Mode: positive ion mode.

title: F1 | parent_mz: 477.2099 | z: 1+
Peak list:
(53.0215, 38)
(58.9611, 103)
(64.9780, 116)
(145.0286, 145) C9H5O2+
(177.0549, 299) C10H9O3+
(251.0913, 336) C13H15O5+
(273.0735, 97) C13H14NaO5+
(300.9558, 93)
(445.1831, 695) C22H30NaO8+ (CH4O lost)
(477.2104, 999) C23H34NaO9+ precursor
Interpretation: Likely formula C23H34O9 ([M+Na]+, ion C23H34NaO9+). Retention time: 6.0 min. Energy setting: 40.

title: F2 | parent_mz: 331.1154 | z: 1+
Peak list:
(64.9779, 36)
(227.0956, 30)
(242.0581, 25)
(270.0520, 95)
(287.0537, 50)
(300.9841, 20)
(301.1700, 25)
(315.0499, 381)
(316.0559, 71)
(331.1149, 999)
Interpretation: Ion formula probably C16H20NaO6+. The spectrum may be mixed. Retention time: 6.0 min. Energy setting: 40.

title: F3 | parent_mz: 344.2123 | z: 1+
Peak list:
(64.9781, 8)
(223.1233, 24) C15H15N2+
(237.1391, 32) C16H17N2+
(300.9566, 22)
(313.1058, 18)
(314.1654, 8) C21H20N3+ (C2H6 lost)
(328.1805, 141) C22H22N3+ (CH4 lost)
(329.1879, 102)
(330.1929, 14)
(344.2134, 999) C23H26N3+ precursor
Interpretation: Likely formula C23H25N3 ([M+H]+, ion C23H26N3+). Retention time: 6.0 min. Energy setting: 40.
Chance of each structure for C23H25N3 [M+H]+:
CN=C1C=CC(=C(c2ccc(NC)cc2)c2ccc(N(C)C)cc2)C=C1 0.23
Methyl violet 2B free base, CN(C)c1ccc(C(=C2C=CC(=N)C=C2)c2ccc(N(C)C)cc2)cc1 0.17
CC1=CC(=C(c2ccc(N(C)C)cc2)c2ccc(N)c(C)c2)C=CC1=N (in silico) 0.04
none of these 0.56

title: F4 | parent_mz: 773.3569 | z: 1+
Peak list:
(185.0422, 67) C6H10NaO5+
(245.0631, 98) C8H14NaO7+
(289.0536, 75) C9H14NaO9+
(345.2383, 52)
(363.2503, 78) C20H36NaO4+
(445.2905, 150)
(507.2938, 332) C26H44NaO8+
(525.3041, 101) C26H46NaO9+
(729.3644, 157)
(773.3566, 999) C35H58NaO17+ precursor
Interpretation: Likely formula C35H58O17 ([M+Na]+, ion C35H58NaO17+). Retention time: 6.0 min. Energy setting: 40.

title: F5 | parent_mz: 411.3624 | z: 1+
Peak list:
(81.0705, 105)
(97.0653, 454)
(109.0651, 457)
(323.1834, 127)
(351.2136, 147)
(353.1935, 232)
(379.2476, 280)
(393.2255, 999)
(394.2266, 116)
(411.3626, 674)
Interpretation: Ion formula probably C29H47O+. The spectrum may be mixed. Retention time: 6.0 min. Energy setting: 40.

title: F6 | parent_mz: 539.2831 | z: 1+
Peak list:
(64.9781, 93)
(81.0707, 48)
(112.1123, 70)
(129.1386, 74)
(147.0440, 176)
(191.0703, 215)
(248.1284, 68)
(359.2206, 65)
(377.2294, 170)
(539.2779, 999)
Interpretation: Formula candidates: C22H44N4O9P+ (93% of fragment height); C24H39N6O8+ (87% of fragment height). If right, neutral C22H43N4O9P, [M+H]+. Under C22H44N4O9P+: main product ions: 248.1284 C14H18NO3+, 129.1386 C7H17N2+, 112.1123 C7H14N+, 81.0707 C6H9+. Mass differences fit C6H12O6 to 359.2206. Retention time: 6.0 min. Energy setting: 40.

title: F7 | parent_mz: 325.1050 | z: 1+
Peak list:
(69.0706, 147) C5H9+
(81.0705, 248) C6H9+
(93.0704, 156) C7H9+
(95.0860, 177) C7H11+
(107.0860, 120) C8H11+
(109.1018, 118) C8H13+
(123.1170, 125) C9H15+
(216.9335, 114)
(307.2625, 183)
(325.1054, 999) C17H18NaO5+ precursor
Interpretation: Likely formula C17H18O5 ([M+Na]+, ion C17H18NaO5+). The spectrum may be mixed. Retention time: 6.0 min. Energy setting: 40.

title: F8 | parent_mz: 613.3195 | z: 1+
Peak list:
(203.0534, 25) C6H12NaO6+
(245.0634, 102) C8H14NaO7+
(289.0532, 288) C9H14NaO9+
(300.9597, 24)
(347.2553, 166) C20H36NaO3+
(365.2672, 138) C20H38NaO4+
(527.3203, 30) C26H48NaO9+ (C3H2O3 lost)
(569.3298, 144) C28H50NaO10+ (CO2 lost)
(595.3087, 158) C29H48NaO11+ (H2O lost)
(613.3204, 999) C29H50NaO12+ precursor
Interpretation: Likely formula C29H50O12 ([M+Na]+, ion C29H50NaO12+). Retention time: 6.0 min. Energy setting: 40.

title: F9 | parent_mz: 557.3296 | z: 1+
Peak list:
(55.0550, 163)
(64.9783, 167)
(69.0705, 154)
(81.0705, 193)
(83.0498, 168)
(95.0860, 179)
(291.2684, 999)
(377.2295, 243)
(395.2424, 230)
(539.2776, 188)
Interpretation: By mass alone: 95.0860 C7H11+, 83.0498 C5H7O+, 81.0705 C6H9+, 69.0705 C5H9+, 55.0550 C4H7+. The spectrum may be mixed. Retention time: 6.0 min. Energy setting: 40.

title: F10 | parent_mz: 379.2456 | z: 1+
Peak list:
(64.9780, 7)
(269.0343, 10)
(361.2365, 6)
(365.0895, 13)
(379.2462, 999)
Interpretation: Ion formula probably C20H36NaO5+. This scan alone may not settle the call. Retention time: 6.0 min. Energy setting: 40.

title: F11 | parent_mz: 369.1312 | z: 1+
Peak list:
(64.9782, 52)
(91.0548, 37) C7H7+
(119.0492, 51) C8H7O+
(147.0436, 49) C9H7O2+
(175.0391, 122) C10H7O3+
(207.0652, 274) C11H11O4+
(300.9574, 25)
(351.1104, 53)
(355.1433, 45)
(369.1309, 999) C19H22NaO6+ precursor
Interpretation: Ion formula probably C19H22NaO6+. The call may need more than this one scan. The spectrum may be mixed. Retention time: 6.0 min. Energy setting: 40.
Chance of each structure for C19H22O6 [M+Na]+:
CCC(C)C(=O)OC1c2c(ccc3ccc(=O)oc23)OC(C)(C)C1O 0.06
CC(C)CC(=O)OC1c2c(ccc3ccc(=O)oc23)OC(C)(C)C1O 0.03
CCC(C)C(=O)OC1C(O)c2c(ccc3ccc(=O)oc23)OC1(C)C 0.03
none of these 0.88

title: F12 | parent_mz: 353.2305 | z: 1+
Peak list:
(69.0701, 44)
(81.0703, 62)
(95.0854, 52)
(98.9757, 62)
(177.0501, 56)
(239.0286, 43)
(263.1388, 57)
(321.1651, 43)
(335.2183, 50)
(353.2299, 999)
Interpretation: By mass alone: 95.0854 C7H11+, 81.0703 C6H9+, 69.0701 C5H9+. The spectrum may be mixed. Retention time: 6.0 min. Energy setting: 40.

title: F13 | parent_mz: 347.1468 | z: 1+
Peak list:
(64.9780, 50)
(177.0551, 39)
(214.2669, 224)
(300.9833, 34)
(315.1205, 999) C16H20NaO5+ (CH4O lost)
(315.1548, 32)
(316.1236, 61)
(329.1712, 72)
(330.2776, 26)
(347.1438, 684) C17H24NaO6+ precursor
Interpretation: Likely formula C17H24O6 ([M+Na]+, ion C17H24NaO6+). The spectrum may be mixed. Retention time: 6.0 min. Energy setting: 40.

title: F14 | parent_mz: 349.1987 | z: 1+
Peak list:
(81.0703, 7) C6H9+
(195.1003, 5) C9H16NaO3+
(215.0463, 30)
(233.1154, 5) C12H18NaO3+
(291.1580, 7) C15H24NaO4+ (C3H6O lost)
(300.9475, 7)
(317.1280, 7)
(317.1726, 17) C17H26NaO4+ (CH4O lost)
(331.1881, 51) C18H28NaO4+ (H2O lost)
(349.1985, 999) C18H30NaO5+ precursor
Interpretation: Ion formula probably C18H30NaO5+. Retention time: 6.1 min. Energy setting: 40.

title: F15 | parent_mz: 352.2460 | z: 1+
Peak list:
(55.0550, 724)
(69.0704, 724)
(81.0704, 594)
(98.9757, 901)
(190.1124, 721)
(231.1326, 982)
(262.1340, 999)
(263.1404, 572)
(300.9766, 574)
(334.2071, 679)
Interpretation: By mass alone: 81.0704 C6H9+, 69.0704 C5H9+, 55.0550 C4H7+. Retention time: 6.1 min. Energy setting: 40.

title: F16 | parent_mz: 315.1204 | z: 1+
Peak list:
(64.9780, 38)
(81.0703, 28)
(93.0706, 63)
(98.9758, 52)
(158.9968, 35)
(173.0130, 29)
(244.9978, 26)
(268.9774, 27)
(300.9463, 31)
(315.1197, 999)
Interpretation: Ion formula probably C16H20NaO5+. This ion alone may not settle the call. The spectrum may be mixed. Retention time: 6.1 min. Energy setting: 40.

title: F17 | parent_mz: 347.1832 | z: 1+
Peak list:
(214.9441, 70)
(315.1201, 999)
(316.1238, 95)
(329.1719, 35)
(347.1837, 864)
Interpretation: Ion formula probably C18H28NaO5+. This ion alone may not settle the call. The spectrum may be mixed. Retention time: 6.1 min. Energy setting: 40.

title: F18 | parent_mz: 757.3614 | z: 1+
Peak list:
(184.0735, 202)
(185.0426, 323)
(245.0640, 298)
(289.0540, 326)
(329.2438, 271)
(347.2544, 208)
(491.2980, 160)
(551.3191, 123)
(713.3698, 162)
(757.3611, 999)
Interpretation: No confident match or formula. Retention time: 6.1 min. Energy setting: 40.

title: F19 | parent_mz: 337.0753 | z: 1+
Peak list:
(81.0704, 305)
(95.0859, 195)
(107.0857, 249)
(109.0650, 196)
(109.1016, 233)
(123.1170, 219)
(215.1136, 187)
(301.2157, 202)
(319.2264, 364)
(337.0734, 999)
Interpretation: By mass alone: 123.1170 C9H15+, 109.1016 C8H13+, 109.0650 C7H9O+, 107.0857 C8H11+, 95.0859 C7H11+, 81.0704 C6H9+. The spectrum may be mixed. Retention time: 6.1 min. Energy setting: 40.

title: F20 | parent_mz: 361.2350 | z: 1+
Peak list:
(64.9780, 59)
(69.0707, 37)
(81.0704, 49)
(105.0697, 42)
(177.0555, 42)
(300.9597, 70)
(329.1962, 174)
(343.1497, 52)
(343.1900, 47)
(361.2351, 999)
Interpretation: Ion formula probably C20H34NaO4+. The spectrum may be mixed. Retention time: 6.1 min. Energy setting: 40.

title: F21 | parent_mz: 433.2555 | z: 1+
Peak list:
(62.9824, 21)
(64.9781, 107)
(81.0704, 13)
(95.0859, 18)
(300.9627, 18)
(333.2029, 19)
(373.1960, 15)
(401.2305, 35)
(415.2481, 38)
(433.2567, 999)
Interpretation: Likely formula C23H38O6 ([M+Na]+, ion C23H38NaO6+). The spectrum may be mixed. Retention time: 6.1 min. Energy setting: 40.

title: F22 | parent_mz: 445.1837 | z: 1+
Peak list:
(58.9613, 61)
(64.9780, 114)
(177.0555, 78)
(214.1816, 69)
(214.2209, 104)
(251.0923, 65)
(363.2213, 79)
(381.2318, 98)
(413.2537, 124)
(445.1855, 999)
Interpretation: Ion formula probably C22H30NaO8+. Retention time: 6.1 min. Energy setting: 40.

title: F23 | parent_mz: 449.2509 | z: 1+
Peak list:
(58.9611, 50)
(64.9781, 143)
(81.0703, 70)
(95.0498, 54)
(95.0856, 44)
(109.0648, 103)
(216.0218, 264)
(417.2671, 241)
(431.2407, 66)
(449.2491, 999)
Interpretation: By mass alone: 95.0856 C7H11+, 95.0498 C6H7O+, 81.0703 C6H9+. The spectrum may be mixed. Retention time: 6.1 min. Energy setting: 40.

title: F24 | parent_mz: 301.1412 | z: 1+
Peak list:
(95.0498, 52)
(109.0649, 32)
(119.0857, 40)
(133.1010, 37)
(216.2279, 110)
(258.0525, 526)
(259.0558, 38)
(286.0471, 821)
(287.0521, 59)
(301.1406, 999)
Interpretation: Ion formula probably C16H22NaO4+. The spectrum may be mixed. Retention time: 6.1 min. Energy setting: 40.

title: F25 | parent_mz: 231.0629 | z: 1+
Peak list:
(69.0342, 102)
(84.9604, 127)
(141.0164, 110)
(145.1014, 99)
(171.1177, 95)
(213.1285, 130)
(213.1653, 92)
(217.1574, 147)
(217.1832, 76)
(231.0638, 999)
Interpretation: Ion formula C11H12NaO4+; adduct and structure open. This ion alone may not settle the call. Retention time: 6.1 min. Energy setting: 40.

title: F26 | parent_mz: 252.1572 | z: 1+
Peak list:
(56.9654, 18)
(67.0545, 14) C5H7+
(81.0702, 15) C6H9+
(90.0916, 15) C4H12NO+
(95.0858, 14) C7H11+
(105.0696, 17) C8H9+
(119.0851, 15) C9H11+
(136.0616, 17)
(221.1146, 14) C11H18NaO3+ (CH5N lost)
(252.1570, 999) C12H23NNaO3+ precursor
Interpretation: Ion formula probably C12H23NNaO3+. This ion alone may not settle the call. Retention time: 6.1 min. Energy setting: 40.

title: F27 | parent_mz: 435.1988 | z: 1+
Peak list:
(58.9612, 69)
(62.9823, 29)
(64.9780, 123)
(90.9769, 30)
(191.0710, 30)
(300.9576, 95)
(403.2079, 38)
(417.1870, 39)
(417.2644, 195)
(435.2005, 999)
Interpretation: No annotation. The spectrum may be mixed. Retention time: 6.1 min. Energy setting: 40.

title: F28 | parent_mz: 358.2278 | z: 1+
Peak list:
(214.8777, 16)
(222.1156, 6)
(237.1390, 17) C16H17N2+
(251.1542, 8)
(314.1784, 10)
(315.1846, 5)
(342.1964, 235) C23H24N3+ (CH4 lost)
(343.2027, 70)
(344.2078, 5)
(358.2274, 999) C24H28N3+ precursor
Interpretation: [M]+ of C24H28N3; best candidate, uncertain: CNc1ccc(C(=C2C=CC(=[N+](C)C)C=C2)c2ccc(N(C)C)cc2)cc1. Class: Benzene and substituted derivatives. Retention time: 6.1 min. Energy setting: 40.
Chance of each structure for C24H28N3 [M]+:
CNc1ccc(C(=C2C=CC(=[N+](C)C)C=C2)c2ccc(N(C)C)cc2)cc1 0.60
none of these 0.40

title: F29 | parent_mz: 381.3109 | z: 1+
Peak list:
(67.0550, 194) C5H7+
(72.0814, 999) C4H10N+
(81.0705, 159) C6H9+
(89.1079, 626) C4H13N2+
(95.0859, 136) C7H11+
(131.0856, 116) C10H11+
(216.2719, 248)
(346.2729, 158)
(349.1988, 114)
(363.2997, 671)
Interpretation: Likely formula C22H40N2O3 ([M+H]+, ion C22H41N2O3+). The spectrum may be mixed. Retention time: 6.1 min. Energy setting: 40.
Chance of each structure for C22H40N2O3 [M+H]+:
CCCCCC(O)C=CC1CCC(=O)C1CCCCC(=O)NCCCCN (in silico) 0.11
none of these 0.89

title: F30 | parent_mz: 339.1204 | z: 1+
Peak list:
(69.0704, 47) C5H9+
(81.0704, 78) C6H9+
(95.0494, 46) C6H7O+
(95.0859, 73) C7H11+
(107.0857, 50) C8H11+
(109.1012, 45) C8H13+
(123.1168, 46) C9H15+
(214.8204, 98)
(321.2418, 65)
(339.1197, 999) C18H20NaO5+ precursor
Interpretation: Likely formula C18H20O5 ([M+Na]+, ion C18H20NaO5+). The spectrum may be mixed. Retention time: 6.1 min. Energy setting: 40.

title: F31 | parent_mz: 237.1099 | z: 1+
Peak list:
(58.0661, 46)
(73.0476, 49)
(81.0706, 71) C6H9+
(93.0704, 47) C7H9+
(131.0855, 90) C10H11+
(215.9188, 61)
(215.9456, 43)
(219.1377, 47)
(223.0640, 128)
(237.1101, 999) C11H18NaO4+ precursor
Interpretation: Likely formula C11H18O4 ([M+Na]+, ion C11H18NaO4+). The spectrum may be mixed. Retention time: 6.1 min. Energy setting: 40.

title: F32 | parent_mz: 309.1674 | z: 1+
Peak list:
(55.0551, 45) C4H7+
(69.0706, 50) C5H9+
(81.0705, 79) C6H9+
(95.0860, 59) C7H11+
(107.0862, 48) C8H11+
(216.1934, 86)
(277.1411, 48) C14H22NaO4+ (CH4O lost)
(291.1568, 48) C15H24NaO4+ (H2O lost)
(291.1958, 69)
(309.1669, 999) C15H26NaO5+ precursor
Interpretation: Likely formula C15H26O5 ([M+Na]+, ion C15H26NaO5+). This scan alone may not settle the call. The spectrum may be mixed. Retention time: 6.1 min. Energy setting: 40.

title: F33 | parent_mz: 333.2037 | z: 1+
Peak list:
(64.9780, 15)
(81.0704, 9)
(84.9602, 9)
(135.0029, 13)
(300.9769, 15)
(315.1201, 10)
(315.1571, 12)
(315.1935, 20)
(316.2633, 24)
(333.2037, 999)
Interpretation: Ion formula probably C18H30NaO4+. Retention time: 6.1 min. Energy setting: 40.

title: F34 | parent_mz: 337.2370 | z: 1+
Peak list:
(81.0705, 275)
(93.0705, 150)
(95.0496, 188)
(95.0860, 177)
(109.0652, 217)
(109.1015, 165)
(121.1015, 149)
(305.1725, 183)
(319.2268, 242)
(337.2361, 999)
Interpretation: Formula candidates: C20H33O4+ (89% of fragment height). Under C20H33O4+: fragment formulas: 319.2268 C20H31O3+, 121.1015 C9H13+, 109.1015 C8H13+, 109.0652 C7H9O+, 95.0860 C7H11+, 95.0496 C6H7O+, 93.0705 C7H9+, 81.0705 C6H9+. Mass differences fit H2O to 319.2268. The spectrum may be mixed. Retention time: 6.1 min. Energy setting: 40.

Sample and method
Source: Triticum aestivum
Instrument: Thermo Q Exactive HF-X Orbitrap
Material: grain
Extract: 80% methanol
Method: positive polarity, C18
Strain: Zhengmai 7698
Run details: sample source: wheat grains; cultivar: ZM7698
Title: Comparative untargeted metabolomics analysis the wheat grains in cultivars zhengmai 7698 and zhoumai 22
Accession: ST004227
